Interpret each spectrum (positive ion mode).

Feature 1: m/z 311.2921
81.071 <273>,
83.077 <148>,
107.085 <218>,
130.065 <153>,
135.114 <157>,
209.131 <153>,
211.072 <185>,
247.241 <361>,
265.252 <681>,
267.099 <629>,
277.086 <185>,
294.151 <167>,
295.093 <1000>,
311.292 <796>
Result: Best ion formula, uncertain: C20H39O2+. This scan alone may not settle the call. Much of the strong signal is not assigned to this ion. Elutes at 3.4 min.

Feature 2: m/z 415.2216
115.043 <134>,
121.063 <134> (C8H9O+),
125.003 <137>,
137.059 <260> (C8H9O2+),
149.051 <187>,
220.132 <206> (C13H18NO2+),
237.157 <374>,
244.134 <118> (C15H18NO2+),
250.139 <118>,
267.171 <134> (C14H23N2O3+),
376.973 <145>,
405.086 <126>,
412.503 <149>,
415.223 <1000> (C23H31N2O5+ precursor)
Result: Likely formula C23H30N2O5 ([M+H]+, ion C23H31N2O5+). This scan alone may not settle the call. Confidence 0.87. Elutes at 3.5 min.
Candidates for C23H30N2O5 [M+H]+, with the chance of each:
  COc1cc(CCC(=O)NCCCCNC(=O)CCc2ccc(O)cc2)ccc1O (in silico): 0.16
  none of these: 0.84

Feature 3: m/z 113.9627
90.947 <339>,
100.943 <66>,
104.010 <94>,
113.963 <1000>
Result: Likely inorganic or metal-containing ion. This scan alone may not settle the call. Confidence 0.71. Elutes at 3.3 min.

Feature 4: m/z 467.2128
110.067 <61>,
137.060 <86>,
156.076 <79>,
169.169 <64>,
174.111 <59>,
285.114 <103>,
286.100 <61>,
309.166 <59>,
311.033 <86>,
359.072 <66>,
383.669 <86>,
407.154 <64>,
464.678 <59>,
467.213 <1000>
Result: Best ion formula, uncertain: C24H32N2NaO6+. This ion alone may not settle the call. Elutes at 3.5 min.

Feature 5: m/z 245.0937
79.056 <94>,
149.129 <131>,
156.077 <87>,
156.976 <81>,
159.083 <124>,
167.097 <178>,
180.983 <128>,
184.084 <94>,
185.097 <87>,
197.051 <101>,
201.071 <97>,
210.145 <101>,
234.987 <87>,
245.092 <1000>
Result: Best ion formula, uncertain: C13H13N2O3+. This scan alone may not settle the call. Elutes at 3.2 min.

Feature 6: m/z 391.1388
187.104 <106>,
230.026 <123>,
262.137 <118>,
271.100 <202>,
281.080 <241> (C17H13O4+),
295.100 <101>,
313.107 <591> (C18H17O5+ (C2H6O3 lost)),
330.028 <104>,
335.163 <118>,
355.117 <1000> (C20H19O6+ (2 H2O lost)),
356.118 <101>,
373.137 <120>,
376.275 <120>,
389.219 <104>
Result: Best ion formula, uncertain: C20H23O8+. Confidence 0.55. Elutes at 3.7 min.

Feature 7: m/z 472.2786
137.062 <86>,
197.126 <28>,
206.117 <177> (C12H16NO2+),
236.127 <179> (C13H18NO3+),
276.203 <29> (C11H26N5O3+),
277.193 <29> (C16H25N2O2+),
294.214 <33>,
306.214 <37> (C12H28N5O4+),
307.198 <30>,
349.667 <33>,
401.198 <35> (C17H29N4O7+ (C4H9N lost)),
452.155 <29>,
466.199 <28>,
472.278 <1000> (C21H38N5O7+ precursor)
Result: Best ion formula, uncertain: C21H38N5O7+. This ion alone may not settle the call. Confidence 0.70. Elutes at 2.7 min.

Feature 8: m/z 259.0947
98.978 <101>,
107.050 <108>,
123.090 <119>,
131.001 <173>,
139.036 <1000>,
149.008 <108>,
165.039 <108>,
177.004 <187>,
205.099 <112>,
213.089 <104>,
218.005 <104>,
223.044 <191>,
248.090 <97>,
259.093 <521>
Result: Best ion formula, uncertain: C15H15O4+. This scan alone may not settle the call. Much of the strong signal is not assigned to this ion. Elutes at 3.5 min.

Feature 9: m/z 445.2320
137.058 <414> (C8H9O2+),
161.180 <38>,
179.074 <117>,
249.160 <40> (C14H21N2O2+),
250.142 <555> (C14H20NO3+),
263.161 <41>,
267.169 <251> (C14H23N2O3+),
268.172 <56>,
271.072 <54> (C14H11N2O4+),
280.167 <51>,
301.158 <40> (C22H21O+),
311.219 <66>,
321.165 <44>,
445.229 <1000> (C24H33N2O6+ precursor)
Result: Likely formula C24H32N2O6 ([M+H]+, ion C24H33N2O6+). Confidence 0.74. Elutes at 3.5 min.
Candidates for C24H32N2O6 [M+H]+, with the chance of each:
  JBIR-94, COc1cc(CCC(=O)NCCCCNC(=O)CCc2ccc(O)c(OC)c2)ccc1O: 0.39
  COc1cc(C=NCCCCN=Cc2cc(OC)c(OC)c(OC)c2)cc(OC)c1OC: 0.04
  none of these: 0.57

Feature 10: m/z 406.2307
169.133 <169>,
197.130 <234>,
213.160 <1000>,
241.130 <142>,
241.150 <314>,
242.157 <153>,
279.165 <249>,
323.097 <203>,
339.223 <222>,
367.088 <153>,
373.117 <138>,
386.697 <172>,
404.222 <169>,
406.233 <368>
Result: Best ion formula, uncertain: C21H32N3O5+. This scan alone may not settle the call. Much of the strong signal is not assigned to this ion. Elutes at 3.7 min.

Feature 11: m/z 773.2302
137.062 <67>,
167.068 <200>,
177.054 <71> (C10H9O3+),
209.079 <237> (C11H13O4+),
363.077 <71>,
391.077 <105>,
587.144 <71> (C28H27O14+),
635.195 <70> (C30H35O15+),
653.195 <74>,
683.190 <121> (C34H35O15+ (C3H6O3 lost)),
755.223 <188> (C37H39O17+ (H2O lost)),
756.211 <110>,
770.420 <69>,
773.228 <1000> (C37H41O18+ precursor)
Result: Best ion formula, uncertain: C37H41O18+. This scan alone may not settle the call. Confidence 0.73. Elutes at 3.2 min.

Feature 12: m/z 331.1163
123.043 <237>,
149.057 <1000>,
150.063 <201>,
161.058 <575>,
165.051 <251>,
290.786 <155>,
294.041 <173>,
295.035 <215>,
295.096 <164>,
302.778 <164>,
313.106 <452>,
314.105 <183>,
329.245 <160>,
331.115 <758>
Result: Best ion formula, uncertain: C18H19O6+. This scan alone may not settle the call. Much of the strong signal is not assigned to this ion. Elutes at 2.9 min.

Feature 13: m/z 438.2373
119.048 <85>,
121.025 <46> (C2H5N2O4+),
147.043 <224> (C9H7O2+ coumaroyl acylium),
167.040 <46>,
182.098 <52>,
204.101 <151> (C12H14NO2+ (*CCCNC(=O)C=Cc1ccc(O)cc1)),
218.121 <49>,
275.169 <65>,
275.198 <82>,
292.200 <241> (C16H26N3O2+),
293.211 <81>,
356.206 <54>,
436.159 <52>,
438.238 <1000> (C25H32N3O4+ precursor)
Result: [M+H]+ of C25H31N3O4, probably Dicoumaroyl Spermidine, O=C(C=Cc1ccc(O)cc1)NCCCCNCCCNC(=O)C=Cc1ccc(O)cc1. Confidence 0.79. Elutes at 2.9 min.
Candidates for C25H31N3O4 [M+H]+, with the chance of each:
  Dicoumaroyl Spermidine, O=C(C=Cc1ccc(O)cc1)NCCCCNCCCNC(=O)C=Cc1ccc(O)cc1: 0.79
  none of these: 0.21

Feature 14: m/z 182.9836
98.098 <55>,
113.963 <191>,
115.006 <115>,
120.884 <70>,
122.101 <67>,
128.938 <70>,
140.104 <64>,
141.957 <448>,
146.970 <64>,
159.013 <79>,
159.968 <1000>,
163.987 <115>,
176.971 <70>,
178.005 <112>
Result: Likely inorganic or metal-containing ion. Confidence 0.80. Elutes at 3.2 min.

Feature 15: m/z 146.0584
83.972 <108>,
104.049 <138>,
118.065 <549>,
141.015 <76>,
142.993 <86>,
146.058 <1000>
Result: Losses from the precursor: C2H2O to 104.049. Candidate ion formulas, none certain: C9H8NO+, score 0.31. Elutes at 3.0 min.

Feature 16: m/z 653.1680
196.083 <56>,
199.068 <56>,
270.048 <57>,
315.045 <75>,
316.059 <81>,
331.079 <1000> (C17H15O7+),
332.083 <135>,
333.088 <64>,
561.206 <51>,
570.727 <53>,
599.196 <59>,
650.371 <53>,
651.666 <82>,
653.174 <287> (C29H33O17+ precursor)
Result: Best ion formula, uncertain: C29H33O17+. Confidence 0.57. Elutes at 3.3 min.
Candidates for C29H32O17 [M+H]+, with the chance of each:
  COc1cc(-c2cc(=O)c3c(O)cc(OC4OC(C(=O)O)C(OC5OC(C)C(O)C(O)C5O)C(O)C4O)cc3o2)cc(OC)c1O: 0.19
  Tricin 7-[rhamnosyl-(1->2)-galacturonide], COc1cc(-c2cc(=O)c3c(O)cc(OC4OC(C(=O)O)C(O)C(O)C4OC4OC(C)C(O)C(O)C4O)cc3o2)cc(OC)c1O: 0.14
  none of these: 0.67

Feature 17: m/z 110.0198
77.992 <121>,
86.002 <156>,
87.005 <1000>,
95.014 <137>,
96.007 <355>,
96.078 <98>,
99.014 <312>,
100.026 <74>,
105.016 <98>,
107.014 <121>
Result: Likely magnesium adduct ion: MgC2H7O2Na+. This scan alone may not settle the call. Confidence 0.80. Elutes at 3.0 min.

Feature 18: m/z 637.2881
166.084 <191>,
177.056 <204> (C10H9O3+),
207.059 <267> (C6H11N2O6+),
277.046 <227> (C12H9N2O6+),
311.131 <360>,
337.116 <227>,
452.215 <791>,
453.226 <618>,
456.101 <191> (C21H18N3O9+),
462.687 <218>,
478.203 <227>,
593.295 <369> (C32H41N4O7+ (CO2 lost)),
635.342 <284>,
637.289 <1000> (C33H41N4O9+ precursor)
Result: Likely formula C33H40N4O9 ([M+H]+, ion C33H41N4O9+). This scan alone may not settle the call. Confidence 0.87. Elutes at 3.1 min.

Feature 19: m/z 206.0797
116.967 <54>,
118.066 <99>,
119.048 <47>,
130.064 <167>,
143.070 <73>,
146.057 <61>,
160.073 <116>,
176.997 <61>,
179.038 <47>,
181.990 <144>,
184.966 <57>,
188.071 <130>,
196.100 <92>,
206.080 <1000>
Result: Likely formula C11H11NO3 ([M+H]+, ion C11H12NO3+). Elutes at 2.8 min.

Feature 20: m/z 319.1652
148.074 <1000> (C9H10NO+),
149.076 <185>,
166.084 <883> (C9H12NO2+),
177.013 <158>,
177.080 <149>,
194.083 <559>,
231.116 <189>,
291.172 <360> (C16H23N2O3+ (CO lost)),
295.192 <207>,
300.150 <185>,
301.152 <496> (C17H21N2O3+ (H2O lost)),
317.112 <144>,
317.166 <144>,
319.165 <631> (C17H23N2O4+ precursor)
Result: Likely formula C17H22N2O4 ([M+H]+, ion C17H23N2O4+). This scan alone may not settle the call. Confidence 0.76. Elutes at 3.6 min.
Candidates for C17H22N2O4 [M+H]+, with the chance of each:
  CCc1c(Cc2[nH]c(C(=O)O)c(C)c2CC)[nH]c(C(=O)O)c1C: 0.10
  none of these: 0.90

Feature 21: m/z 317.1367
95.049 <99> (C6H7O+),
107.048 <192> (C7H7O+),
123.119 <110>,
133.064 <732> (C9H9O+),
136.976 <104>,
145.063 <194> (C10H9O+),
148.060 <101>,
161.057 <152>,
187.071 <115>,
227.125 <113>,
243.150 <107>,
281.117 <1000> (C18H17O3+ (2 H2O lost)),
282.117 <355>,
317.136 <101> (C18H21O5+ precursor)
Result: Best ion formula, uncertain: C18H21O5+. Confidence 0.70. Elutes at 3.2 min.
Candidates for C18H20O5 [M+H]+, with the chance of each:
  O=C(O)CCc1cc(O)cc(C(CO)Cc2cccc(O)c2)c1: 0.07
  O=C(O)C(Cc1cccc(O)c1)C(CO)Cc1cccc(O)c1 (in silico): 0.03
  none of these: 0.90

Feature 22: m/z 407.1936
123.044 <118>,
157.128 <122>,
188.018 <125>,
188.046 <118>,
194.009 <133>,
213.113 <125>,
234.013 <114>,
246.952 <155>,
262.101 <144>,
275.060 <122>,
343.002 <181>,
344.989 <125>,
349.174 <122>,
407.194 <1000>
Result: Best ion formula, uncertain: C22H28N2NaO4+. This ion alone may not settle the call. Elutes at 3.6 min.

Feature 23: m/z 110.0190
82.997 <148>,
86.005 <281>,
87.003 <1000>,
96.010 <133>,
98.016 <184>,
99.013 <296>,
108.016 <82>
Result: Likely magnesium adduct ion: MgC2H7O2Na+. This scan alone may not settle the call. Confidence 0.80. Elutes at 3.8 min.

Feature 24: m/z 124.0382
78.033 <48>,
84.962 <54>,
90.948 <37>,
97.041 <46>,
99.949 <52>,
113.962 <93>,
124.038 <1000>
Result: Best ion formula, uncertain: C6H6NO2+. This scan alone may not settle the call. Elutes at 2.8 min.

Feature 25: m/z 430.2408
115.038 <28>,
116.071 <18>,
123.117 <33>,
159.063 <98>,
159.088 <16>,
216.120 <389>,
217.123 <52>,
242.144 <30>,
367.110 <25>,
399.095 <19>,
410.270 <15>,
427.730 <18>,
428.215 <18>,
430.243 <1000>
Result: Best ion formula, uncertain: C21H36NO8+. This scan alone may not settle the call. Elutes at 3.1 min.

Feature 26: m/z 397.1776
148.075 <77> (C9H10NO+),
173.080 <73> (C8H13O4+),
176.104 <70>,
192.137 <126> (C12H18NO+),
216.134 <140>,
226.078 <58>,
234.148 <1000> (C14H20NO2+),
235.153 <125>,
334.162 <66> (C18H24NO5+ (CH5NS lost)),
367.079 <57>,
377.285 <62>,
395.241 <97>,
395.289 <241>,
397.175 <63> (C19H29N2O5S+ precursor)
Result: Best ion formula, uncertain: C19H29N2O5S+. This scan alone may not settle the call. Confidence 0.72. Elutes at 3.4 min.

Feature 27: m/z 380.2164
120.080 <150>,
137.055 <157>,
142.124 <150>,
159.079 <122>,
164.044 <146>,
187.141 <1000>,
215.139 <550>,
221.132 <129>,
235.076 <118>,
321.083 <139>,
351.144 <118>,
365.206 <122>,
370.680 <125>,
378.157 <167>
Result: Best ion formula, uncertain: C19H30N3O5+. This scan alone may not settle the call. Elutes at 2.8 min.

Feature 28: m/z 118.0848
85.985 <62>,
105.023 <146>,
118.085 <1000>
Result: Best ion formula, uncertain: C5H12NO2+. This scan alone may not settle the call. Elutes at 3.8 min.

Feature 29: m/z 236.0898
149.069 <69>,
154.060 <97>,
162.053 <1000> (C9H8NO2+ (C3H6O2 lost)),
163.054 <78>,
166.026 <87>,
167.018 <87>,
179.072 <128>,
180.155 <97>,
190.045 <293>,
202.119 <146>,
203.128 <87>,
217.135 <165>,
219.189 <72>,
236.094 <389> (C12H14NO4+ precursor)
Result: Best ion formula, uncertain: C12H14NO4+. This scan alone may not settle the call. Confidence 0.72. Elutes at 3.2 min.

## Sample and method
Organism: Mus musculus
Instrument: maXis
Preparation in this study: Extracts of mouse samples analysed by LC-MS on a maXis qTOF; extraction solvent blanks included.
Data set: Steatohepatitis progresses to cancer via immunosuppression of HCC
